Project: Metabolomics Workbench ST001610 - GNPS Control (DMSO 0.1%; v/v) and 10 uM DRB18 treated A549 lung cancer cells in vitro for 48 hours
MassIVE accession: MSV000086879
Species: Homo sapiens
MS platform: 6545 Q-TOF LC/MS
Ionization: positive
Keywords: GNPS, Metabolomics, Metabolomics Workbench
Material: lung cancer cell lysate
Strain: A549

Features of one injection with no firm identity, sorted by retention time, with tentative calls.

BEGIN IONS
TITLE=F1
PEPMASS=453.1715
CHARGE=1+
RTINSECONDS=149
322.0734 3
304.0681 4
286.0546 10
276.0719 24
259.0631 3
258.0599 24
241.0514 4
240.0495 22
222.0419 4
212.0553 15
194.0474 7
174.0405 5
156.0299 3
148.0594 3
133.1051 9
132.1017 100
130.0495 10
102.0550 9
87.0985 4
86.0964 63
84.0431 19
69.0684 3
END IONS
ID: Best ion formula, uncertain: C17H29N2O12+. Likely class: Carboxylic acids and derivatives.
Assigned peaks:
276.0719 C10H14NO8+
258.0599 C10H12NO7+
240.0495 C10H10NO6+
212.0553 C9H10NO5+
132.1017 C6H14NO2+
130.0495 C5H8NO3+
102.0550 C4H8NO2+
86.0964 C5H12N+

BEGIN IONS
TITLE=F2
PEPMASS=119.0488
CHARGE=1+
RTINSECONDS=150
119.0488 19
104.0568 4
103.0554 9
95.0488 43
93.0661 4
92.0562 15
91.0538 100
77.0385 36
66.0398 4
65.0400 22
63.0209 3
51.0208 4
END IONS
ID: The ion is C8H7O+. A better scan would help confirm this.
Assigned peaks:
119.0488 C8H7O+ precursor
91.0538 C7H7+ loss of CO
77.0385 C6H5+ loss of C2H2O

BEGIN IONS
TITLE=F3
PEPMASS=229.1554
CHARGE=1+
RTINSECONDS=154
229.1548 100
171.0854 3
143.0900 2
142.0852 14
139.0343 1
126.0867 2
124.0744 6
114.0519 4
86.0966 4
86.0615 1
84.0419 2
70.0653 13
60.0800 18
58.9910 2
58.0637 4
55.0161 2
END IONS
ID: Best ion formula, uncertain: C11H21N2O3+. The call may need more than this one scan.
Candidates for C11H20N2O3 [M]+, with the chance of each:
49% Tmap, CC(C(=O)N1CCCC1C(=O)[O-])[N+](C)(C)C
51% none of these
Assigned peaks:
229.1548 C11H21N2O3+ precursor
142.0852 C7H12NO2+ loss of C4H9NO
86.0966 C5H12N+
70.0653 C4H8N+
60.0800 C3H10N+

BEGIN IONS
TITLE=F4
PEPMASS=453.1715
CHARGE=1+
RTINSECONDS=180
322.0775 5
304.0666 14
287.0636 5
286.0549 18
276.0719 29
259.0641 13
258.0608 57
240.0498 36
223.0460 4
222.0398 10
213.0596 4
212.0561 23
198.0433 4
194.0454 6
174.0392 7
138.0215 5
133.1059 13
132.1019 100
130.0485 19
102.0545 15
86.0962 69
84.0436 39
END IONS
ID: Best ion formula, uncertain: C17H29N2O12+. Likely class: Carboxylic acids and derivatives.
Assigned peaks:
322.0775 C11H16NO10+
304.0666 C11H14NO9+
276.0719 C10H14NO8+
258.0608 C10H12NO7+
240.0498 C10H10NO6+
222.0398 C10H8NO5+
212.0561 C9H10NO5+
194.0454 C9H8NO4+
174.0392 C6H8NO5+
132.1019 C6H14NO2+
102.0545 C4H8NO2+
86.0962 C5H12N+
84.0436 C4H6NO+

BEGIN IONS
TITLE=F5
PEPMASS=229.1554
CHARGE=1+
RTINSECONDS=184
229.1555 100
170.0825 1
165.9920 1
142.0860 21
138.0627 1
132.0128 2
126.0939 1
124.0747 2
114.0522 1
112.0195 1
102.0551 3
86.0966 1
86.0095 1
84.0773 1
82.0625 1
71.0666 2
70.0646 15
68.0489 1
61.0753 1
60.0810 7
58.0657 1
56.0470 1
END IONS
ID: Tentatively Tmap, CC(C(=O)N1CCCC1C(=O)[O-])[N+](C)(C)C (C11H21N2O3, [M]+). Likely class: Carboxylic acids and derivatives.
Candidates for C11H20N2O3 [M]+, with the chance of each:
68% Tmap, CC(C(=O)N1CCCC1C(=O)[O-])[N+](C)(C)C
32% none of these
Assigned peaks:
229.1555 C11H21N2O3+ precursor
142.0860 C7H12NO2+ loss of C4H9NO
124.0747 C7H10NO+
102.0551 C4H8NO2+
70.0646 C4H8N+
68.0489 C4H6N+
61.0753 C2H9N2+
60.0810 C3H10N+
58.0657 C3H8N+

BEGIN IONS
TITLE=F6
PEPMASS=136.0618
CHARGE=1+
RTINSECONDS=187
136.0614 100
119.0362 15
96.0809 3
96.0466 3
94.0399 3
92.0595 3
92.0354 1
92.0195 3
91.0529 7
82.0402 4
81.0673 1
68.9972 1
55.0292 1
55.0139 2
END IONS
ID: The ion is C5H6N5+.

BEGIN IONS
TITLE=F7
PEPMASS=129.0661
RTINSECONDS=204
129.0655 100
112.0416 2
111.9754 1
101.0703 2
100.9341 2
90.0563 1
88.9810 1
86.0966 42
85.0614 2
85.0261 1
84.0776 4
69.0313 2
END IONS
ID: Likely formula C5H8N2O2 ([M+H]+, ion C5H9N2O2+).

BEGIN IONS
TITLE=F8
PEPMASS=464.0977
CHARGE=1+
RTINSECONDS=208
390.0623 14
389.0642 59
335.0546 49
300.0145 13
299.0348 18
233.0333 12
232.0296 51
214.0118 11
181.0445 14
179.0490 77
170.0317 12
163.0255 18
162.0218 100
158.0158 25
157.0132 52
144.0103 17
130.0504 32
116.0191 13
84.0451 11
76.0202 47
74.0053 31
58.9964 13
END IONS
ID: Neutral losses: C2H5NO2 to 389.0642, C5H7NO3 to 335.0546. By mass alone: 130.0504 C5H8NO3+, 84.0451 C4H6NO+.
